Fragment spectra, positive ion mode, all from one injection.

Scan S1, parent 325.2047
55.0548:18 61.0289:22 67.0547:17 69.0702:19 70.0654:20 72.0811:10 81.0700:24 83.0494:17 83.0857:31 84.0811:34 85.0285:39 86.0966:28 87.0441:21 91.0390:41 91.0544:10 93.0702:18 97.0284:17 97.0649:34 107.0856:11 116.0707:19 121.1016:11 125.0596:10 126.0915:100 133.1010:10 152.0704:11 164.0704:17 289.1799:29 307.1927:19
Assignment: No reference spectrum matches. No confident formula. By mass alone: 133.1010 C10H13+, 126.0915 C7H12NO+, 121.1016 C9H13+, 116.0707 C5H10NO2+, 107.0856 C8H11+, 97.0649 C6H9O+, 93.0702 C7H9+, 91.0544 C7H7+, 91.0390 C3H7O3+, 87.0441 C4H7O2+, 86.0966 C5H12N+, 85.0285 C4H5O2+, 84.0811 C5H10N+, 83.0857 C6H11+, 83.0494 C5H7O+, 81.0700 C6H9+, 72.0811 C4H10N+, 70.0654 C4H8N+, 69.0702 C5H9+, 67.0547 C5H7+, 61.0289 C2H5O2+, 55.0548 C4H7+. Commonly read as 86.0966 (leucine or isoleucine immonium), 84.0811 (lysine or pipecolate immonium), 70.0654 (proline immonium), though other structures fit. Observed at 2.4 min.

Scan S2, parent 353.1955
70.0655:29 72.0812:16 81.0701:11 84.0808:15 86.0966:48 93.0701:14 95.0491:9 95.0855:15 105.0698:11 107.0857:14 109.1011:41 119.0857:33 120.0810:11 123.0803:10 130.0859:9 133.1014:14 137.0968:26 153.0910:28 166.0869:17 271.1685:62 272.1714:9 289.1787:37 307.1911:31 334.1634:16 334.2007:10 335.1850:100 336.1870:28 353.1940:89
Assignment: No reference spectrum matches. Formula candidates: C14H30ClN4O4+, score 0.09. Neutral losses: H2O to 335.1850, CH2O2 to 307.1911, CH2O2 + H2O to 289.1787. By mass alone: 137.0968 C9H13O+, 133.1014 C10H13+, 120.0810 C8H10N+, 119.0857 C9H11+, 109.1011 C8H13+, 107.0857 C8H11+, 105.0698 C8H9+, 95.0855 C7H11+, 93.0701 C7H9+, 86.0966 C5H12N+, 84.0808 C5H10N+, 81.0701 C6H9+, 72.0812 C4H10N+, 70.0655 C4H8N+. Commonly read as 86.0966 (leucine or isoleucine immonium), 84.0808 (lysine or pipecolate immonium), 70.0655 (proline immonium), though other structures fit. Observed at 2.8 min.

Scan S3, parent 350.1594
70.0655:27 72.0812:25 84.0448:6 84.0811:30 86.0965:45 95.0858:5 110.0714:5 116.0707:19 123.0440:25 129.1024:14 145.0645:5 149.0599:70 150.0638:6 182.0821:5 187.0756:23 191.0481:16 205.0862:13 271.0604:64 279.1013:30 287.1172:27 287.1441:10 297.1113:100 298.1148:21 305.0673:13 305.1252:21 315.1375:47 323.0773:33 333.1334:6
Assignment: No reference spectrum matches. Formula candidates: C18H24NO6+, score 0.50. By mass alone: 129.1024 C6H13N2O+, 116.0707 C5H10NO2+, 95.0858 C7H11+, 86.0965 C5H12N+, 84.0811 C5H10N+, 84.0448 C4H6NO+, 72.0812 C4H10N+, 70.0655 C4H8N+. Commonly read as 86.0965 (leucine or isoleucine immonium), 84.0811 (lysine or pipecolate immonium), 70.0655 (proline immonium), though other structures fit. Observed at 2.3 min.

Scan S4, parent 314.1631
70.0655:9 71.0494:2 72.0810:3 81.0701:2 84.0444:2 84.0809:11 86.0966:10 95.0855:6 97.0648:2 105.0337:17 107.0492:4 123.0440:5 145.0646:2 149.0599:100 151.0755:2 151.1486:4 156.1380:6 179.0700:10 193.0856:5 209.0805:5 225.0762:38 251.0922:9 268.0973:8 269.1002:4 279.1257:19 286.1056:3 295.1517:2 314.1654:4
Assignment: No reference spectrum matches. No confident formula. Neutral losses: H2O + NH3 to 279.1257. By mass alone: 95.0855 C7H11+, 86.0966 C5H12N+, 84.0809 C5H10N+, 70.0655 C4H8N+. Observed at 2.4 min.

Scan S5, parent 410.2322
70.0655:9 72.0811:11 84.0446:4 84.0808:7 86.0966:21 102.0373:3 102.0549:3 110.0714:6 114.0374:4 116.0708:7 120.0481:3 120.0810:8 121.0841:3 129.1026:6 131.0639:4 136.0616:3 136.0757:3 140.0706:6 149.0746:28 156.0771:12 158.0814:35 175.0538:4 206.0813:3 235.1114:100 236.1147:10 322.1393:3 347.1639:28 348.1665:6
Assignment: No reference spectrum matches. Formula candidates: C17H36N3O6S+, score 0.20. By mass alone: 158.0814 C7H12NO3+, 129.1026 C6H13N2O+, 120.0810 C8H10N+, 116.0708 C5H10NO2+, 110.0714 C5H8N3+, 86.0966 C5H12N+, 84.0808 C5H10N+, 72.0811 C4H10N+, 70.0655 C4H8N+. Commonly read as 86.0966 (leucine or isoleucine immonium), though other structures fit. Observed at 2.0 min.

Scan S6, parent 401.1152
70.0655:34[C4H8N+] 72.0811:45[C4H10N+] 73.0287:4[C3H5O2+] 84.0444:8[C4H6NO+] 84.0811:22[C5H10N+] 86.0965:57[C5H12N+] 91.0542:4 110.0712:28 116.0704:15[C5H10NO2+] 120.0807:17[C8H10N+] 129.1023:7[C6H13N2O+] 130.0863:5[C6H12NO2+] 140.0686:13 142.0867:7[C7H12NO2+] 143.1184:5[C7H15N2O+] 157.1335:4[C8H17N2O+] 159.0588:24[C6H11N2OS+] 159.1122:5[C7H15N2O2+] 161.2051:4 175.0550:6 184.0974:5[C9H14NO3+] 187.1081:6[C8H15N2O3+] 200.8975:4 201.0690:4[C8H13N2O2S+] 209.1402:6 303.1370:100[C13H23N2O4S+ loss of H3PO4] 304.1394:13 350.4070:4
Assignment: Tentatively S-acetylphosphopantotheine, CC(=O)SCCNC(=O)CCNC(=O)C(O)C(C)(C)COP(=O)(O)O (C13H25N2O8PS, [M+H]+). Confidence 0.65. Observed at 1.5 min.
Possible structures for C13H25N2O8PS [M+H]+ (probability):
S-acetylphosphopantotheine, CC(=O)SCCNC(=O)CCNC(=O)C(O)C(C)(C)COP(=O)(O)O (65%)
something else (35%)

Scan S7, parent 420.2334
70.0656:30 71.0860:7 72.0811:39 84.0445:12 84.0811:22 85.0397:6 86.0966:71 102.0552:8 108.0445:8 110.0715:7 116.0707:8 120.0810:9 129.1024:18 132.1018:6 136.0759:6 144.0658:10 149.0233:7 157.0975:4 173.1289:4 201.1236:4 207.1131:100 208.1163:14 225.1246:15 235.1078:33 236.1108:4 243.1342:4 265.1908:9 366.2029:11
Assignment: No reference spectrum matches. Formula candidates: C18H34N3O8+, score 0.08. Neutral losses: 3 H2O to 366.2029. By mass alone: 144.0658 C6H10NO3+, 136.0759 C8H10NO+, 129.1024 C6H13N2O+, 120.0810 C8H10N+, 116.0707 C5H10NO2+, 108.0445 C6H6NO+, 102.0552 C4H8NO2+, 86.0966 C5H12N+, 85.0397 C3H5N2O+, 84.0811 C5H10N+, 84.0445 C4H6NO+, 72.0811 C4H10N+, 71.0860 C5H11+, 70.0656 C4H8N+. Commonly read as 86.0966 (leucine or isoleucine immonium), 84.0811 (lysine or pipecolate immonium), 70.0656 (proline immonium), though other structures fit. Observed at 1.9 min.

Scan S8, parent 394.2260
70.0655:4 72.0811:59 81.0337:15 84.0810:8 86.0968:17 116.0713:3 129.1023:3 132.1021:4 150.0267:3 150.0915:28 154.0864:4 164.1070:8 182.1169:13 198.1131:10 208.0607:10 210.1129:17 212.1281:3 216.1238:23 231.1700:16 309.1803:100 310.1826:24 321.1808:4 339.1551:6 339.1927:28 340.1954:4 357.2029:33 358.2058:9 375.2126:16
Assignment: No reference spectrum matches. No confident formula. By mass alone: 150.0915 C9H12NO+, 86.0968 C5H12N+, 84.0810 C5H10N+, 81.0337 C5H5O+, 72.0811 C4H10N+. Commonly read as 86.0968 (leucine or isoleucine immonium), though other structures fit. Observed at 1.3 min.

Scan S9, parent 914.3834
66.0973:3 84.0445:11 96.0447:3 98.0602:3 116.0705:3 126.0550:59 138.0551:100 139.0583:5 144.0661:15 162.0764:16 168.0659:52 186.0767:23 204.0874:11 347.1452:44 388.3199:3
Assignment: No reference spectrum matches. No confident formula. By mass alone: 168.0659 C8H10NO3+, 144.0661 C6H10NO3+, 138.0551 C7H8NO2+, 84.0445 C4H6NO+. Observed at 1.6 min.

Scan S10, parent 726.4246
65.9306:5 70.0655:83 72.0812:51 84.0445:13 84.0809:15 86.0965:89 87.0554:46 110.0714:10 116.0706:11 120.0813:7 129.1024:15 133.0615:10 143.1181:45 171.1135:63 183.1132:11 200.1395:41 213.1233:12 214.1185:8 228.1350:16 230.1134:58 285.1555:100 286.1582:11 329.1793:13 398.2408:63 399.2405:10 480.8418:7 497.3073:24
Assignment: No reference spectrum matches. No confident formula. By mass alone: 143.1181 C7H15N2O+, 129.1024 C6H13N2O+, 120.0813 C8H10N+, 116.0706 C5H10NO2+, 87.0554 C3H7N2O+, 86.0965 C5H12N+, 84.0809 C5H10N+, 84.0445 C4H6NO+, 72.0812 C4H10N+, 70.0655 C4H8N+. Commonly read as 86.0965 (leucine or isoleucine immonium), 84.0809 (lysine or pipecolate immonium), 70.0655 (proline immonium), though other structures fit. Observed at 2.2 min.

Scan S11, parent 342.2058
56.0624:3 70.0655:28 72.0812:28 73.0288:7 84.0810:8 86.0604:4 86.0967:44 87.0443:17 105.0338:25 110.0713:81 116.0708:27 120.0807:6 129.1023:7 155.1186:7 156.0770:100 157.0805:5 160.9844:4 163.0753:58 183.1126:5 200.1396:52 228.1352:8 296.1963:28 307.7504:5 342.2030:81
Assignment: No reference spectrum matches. No confident formula. By mass alone: 155.1186 C8H15N2O+, 120.0807 C8H10N+, 116.0708 C5H10NO2+, 110.0713 C5H8N3+, 87.0443 C4H7O2+, 86.0967 C5H12N+, 84.0810 C5H10N+, 73.0288 C3H5O2+, 72.0812 C4H10N+, 70.0655 C4H8N+. Commonly read as 110.0713 (histidine immonium), 86.0967 (leucine or isoleucine immonium), 70.0655 (proline immonium), though other structures fit. Observed at 1.3 min.

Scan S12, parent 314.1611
55.0548:10[C4H7+] 69.0702:3 81.0701:6[C6H9+] 83.0857:21[C6H11+] 84.0809:6[C5H10N+] 86.0966:5[C5H12N+] 93.0701:2 105.0336:16[C7H5O+] 121.1015:4[C9H13+ loss of C6H11NO6] 126.0914:71[C7H12NO+ loss of C8H12O5] 127.0945:5 133.1014:3 149.0599:100[C9H9O2+ loss of C6H15NO4] 196.1332:3 215.1396:3 236.1279:9[C13H18NO3+ loss of C2H6O3] 250.1434:4[C14H20NO3+ loss of CH2O2 + H2O] 268.0963:7 278.1395:11[C15H20NO4+ loss of 2 H2O] 296.1482:8[C15H22NO5+ loss of H2O] 297.1842:2 314.1603:13[precursor]
Assignment: Tentative composition C15H24NO6+. Confidence 0.78. Observed at 2.8 min.

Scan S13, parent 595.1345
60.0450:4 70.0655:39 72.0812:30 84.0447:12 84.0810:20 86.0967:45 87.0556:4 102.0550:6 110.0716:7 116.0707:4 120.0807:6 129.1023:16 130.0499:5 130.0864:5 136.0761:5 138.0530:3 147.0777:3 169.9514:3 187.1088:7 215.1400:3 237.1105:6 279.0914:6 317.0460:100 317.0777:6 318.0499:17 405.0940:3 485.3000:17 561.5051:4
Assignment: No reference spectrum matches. No confident formula. By mass alone: 130.0864 C6H12NO2+, 129.1023 C6H13N2O+, 120.0807 C8H10N+, 102.0550 C4H8NO2+, 86.0967 C5H12N+, 84.0810 C5H10N+, 84.0447 C4H6NO+, 72.0812 C4H10N+, 70.0655 C4H8N+. Commonly read as 86.0967 (leucine or isoleucine immonium), 84.0810 (lysine or pipecolate immonium), 70.0655 (proline immonium), though other structures fit. Observed at 2.1 min.

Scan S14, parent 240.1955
67.0545:10[C5H7+ loss of C9H19NO2] 69.0702:5[C5H9+ loss of C9H17NO2] 72.0811:5[C4H10N+ loss of C10H16O2] 73.0286:12[C3H5O2+ loss of C11H21N] 81.0699:17[C6H9+ loss of C8H17NO2] 84.0808:10[C5H10N+ loss of C9H16O2] 86.0965:11[C5H12N+ loss of C9H14O2] 89.0598:94 95.0856:32[C7H11+ loss of C7H15NO2] 99.0441:18[C5H7O2+ loss of C9H19N] 105.0334:10[C7H5O+ loss of C7H21NO] 107.0852:13[C8H11+ loss of C6H15NO2] 109.1014:5[C8H13+ loss of C6H13NO2] 121.0646:5[C8H9O+ loss of C6H17NO] 121.1010:4[C9H13+ loss of C5H13NO2] 123.1165:10[C9H15+ loss of C5H11NO2] 133.0860:41 135.0804:9 149.0959:4 161.0961:12 163.0755:23 177.0906:11 179.0825:5 195.1249:23 223.0863:100 223.1333:7 223.1693:30[C14H23O2+ loss of NH3] 240.1955:63[precursor]
Assignment: Tentative composition C14H26NO2+. Confidence 0.55. Observed at 2.2 min.

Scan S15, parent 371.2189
70.0655:19[C4H8N+] 72.0812:20[C4H10N+] 73.0288:2 82.0654:21[C5H8N+] 84.0445:3 84.0810:100[C5H10N+] 85.0845:3 86.0966:32[C5H12N+] 89.0599:62[C4H9O2+] 116.0705:6[C5H10NO2+] 130.0866:7[C6H12NO2+] 133.0859:40[C6H13O3+] 140.0697:3 164.1074:6[C10H14NO+] 177.1122:7[C8H17O4+ loss of C10H14N2O2] 182.0813:2 185.1644:3 199.1081:3 262.1797:3 272.1637:3 289.1906:72[C17H25N2O2+ loss of CH6O4] 290.1965:13 307.2014:59[C17H27N2O3+ loss of CH2O2 + H2O] 308.2063:13 327.2007:6 352.2502:6 353.2078:86[C18H29N2O5+ loss of H2O] 354.2115:20
Assignment: Tentative composition C18H31N2O6+. Confidence 0.77. Observed at 2.4 min.

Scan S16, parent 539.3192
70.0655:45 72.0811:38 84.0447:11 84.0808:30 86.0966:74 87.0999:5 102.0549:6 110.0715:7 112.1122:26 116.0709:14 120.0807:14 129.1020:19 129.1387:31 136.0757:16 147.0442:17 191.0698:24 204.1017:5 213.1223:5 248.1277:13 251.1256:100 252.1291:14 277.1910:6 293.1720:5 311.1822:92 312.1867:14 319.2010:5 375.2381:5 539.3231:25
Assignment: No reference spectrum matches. Formula candidates: C25H43N6O7+, score 0.25. By mass alone: 129.1387 C7H17N2+, 120.0807 C8H10N+, 116.0709 C5H10NO2+, 112.1122 C7H14N+, 102.0549 C4H8NO2+, 86.0966 C5H12N+, 84.0808 C5H10N+, 84.0447 C4H6NO+, 72.0811 C4H10N+, 70.0655 C4H8N+. Commonly read as 86.0966 (leucine or isoleucine immonium), 84.0808 (lysine or pipecolate immonium), 70.0655 (proline immonium), though other structures fit. Observed at 2.2 min.

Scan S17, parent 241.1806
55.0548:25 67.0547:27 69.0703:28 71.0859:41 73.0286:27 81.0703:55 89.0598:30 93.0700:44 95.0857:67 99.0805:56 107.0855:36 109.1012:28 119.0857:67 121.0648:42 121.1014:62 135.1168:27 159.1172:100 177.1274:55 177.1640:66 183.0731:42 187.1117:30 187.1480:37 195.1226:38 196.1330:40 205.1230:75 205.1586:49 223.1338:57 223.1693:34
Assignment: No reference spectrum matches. No confident formula. Neutral losses: H2O to 223.1693, 2 H2O to 205.1586, 3 H2O to 187.1480, CH2O2 + H2O to 177.1640. By mass alone: 135.1168 C10H15+, 121.1014 C9H13+, 109.1012 C8H13+, 107.0855 C8H11+, 99.0805 C6H11O+, 95.0857 C7H11+, 93.0700 C7H9+, 89.0598 C4H9O2+, 81.0703 C6H9+, 73.0286 C3H5O2+, 71.0859 C5H11+, 69.0703 C5H9+, 67.0547 C5H7+, 55.0548 C4H7+. Commonly read as 89.0598 (polyethylene glycol unit), though other structures fit. Observed at 3.0 min.

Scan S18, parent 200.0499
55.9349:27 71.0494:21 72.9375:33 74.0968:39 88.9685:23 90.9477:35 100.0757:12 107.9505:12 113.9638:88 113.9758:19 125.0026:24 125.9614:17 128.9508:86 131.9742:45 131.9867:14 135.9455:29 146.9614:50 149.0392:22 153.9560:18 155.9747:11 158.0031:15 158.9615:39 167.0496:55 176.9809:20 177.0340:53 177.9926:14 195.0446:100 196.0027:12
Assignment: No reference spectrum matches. No confident formula. Neutral losses: C3H6 to 158.0031, C5H8 to 131.9867. By mass alone: 71.0494 C4H7O+. Observed at 1.3 min.

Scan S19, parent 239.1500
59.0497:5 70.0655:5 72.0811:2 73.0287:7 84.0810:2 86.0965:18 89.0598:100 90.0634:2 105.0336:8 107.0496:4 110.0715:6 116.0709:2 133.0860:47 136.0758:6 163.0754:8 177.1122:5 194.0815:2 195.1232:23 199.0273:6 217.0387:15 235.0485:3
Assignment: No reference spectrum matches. No confident formula. By mass alone: 136.0758 C8H10NO+, 89.0598 C4H9O2+, 86.0965 C5H12N+, 59.0497 C3H7O+. Commonly read as 89.0598 (polyethylene glycol unit), 86.0965 (leucine or isoleucine immonium), though other structures fit. Observed at 1.7 min.

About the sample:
Organism: Mus musculus
Acquired on: Q Exactive
Study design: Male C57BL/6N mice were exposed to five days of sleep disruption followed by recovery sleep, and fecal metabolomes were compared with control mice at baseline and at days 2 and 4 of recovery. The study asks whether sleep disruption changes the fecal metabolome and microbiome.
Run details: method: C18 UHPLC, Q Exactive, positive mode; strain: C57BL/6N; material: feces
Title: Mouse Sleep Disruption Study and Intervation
